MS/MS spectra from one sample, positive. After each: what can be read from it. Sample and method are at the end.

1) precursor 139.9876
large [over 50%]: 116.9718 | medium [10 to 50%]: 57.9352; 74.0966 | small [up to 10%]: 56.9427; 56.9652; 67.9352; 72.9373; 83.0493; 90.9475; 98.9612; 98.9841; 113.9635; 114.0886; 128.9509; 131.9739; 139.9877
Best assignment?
Likely inorganic or metal-containing ion. Estimated probability 0.80. It comes off at 6.2 min.

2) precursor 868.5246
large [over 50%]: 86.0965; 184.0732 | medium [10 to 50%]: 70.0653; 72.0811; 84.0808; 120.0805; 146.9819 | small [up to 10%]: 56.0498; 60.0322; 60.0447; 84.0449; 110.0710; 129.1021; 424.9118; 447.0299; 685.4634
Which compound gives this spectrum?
Fragments with one fitting formula: 129.1021 C6H13N2O+, 120.0805 C8H10N+, 110.0710 C5H8N3+, 86.0965 C5H12N+, 84.0808 C5H10N+, 72.0811 C4H10N+, 70.0653 C4H8N+. Formula: undetermined. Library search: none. It comes off at 6.2 min.

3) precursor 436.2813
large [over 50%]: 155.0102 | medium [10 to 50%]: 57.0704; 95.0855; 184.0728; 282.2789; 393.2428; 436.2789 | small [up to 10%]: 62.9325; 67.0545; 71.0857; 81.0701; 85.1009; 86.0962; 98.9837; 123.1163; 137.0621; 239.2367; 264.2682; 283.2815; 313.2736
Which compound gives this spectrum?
Probably LPE 16:0, C21H44NO7P, as [M+H-H2O]+. Estimated probability 0.72. It comes off at 6.2 min.

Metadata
Species: Mus musculus
Mass spectrometer: Q Exactive
Preparation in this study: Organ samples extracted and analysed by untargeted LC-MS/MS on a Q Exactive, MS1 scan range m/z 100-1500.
Sex: female
Material: thymus
Dataset: ABX 3D Mouse Plates 22-28
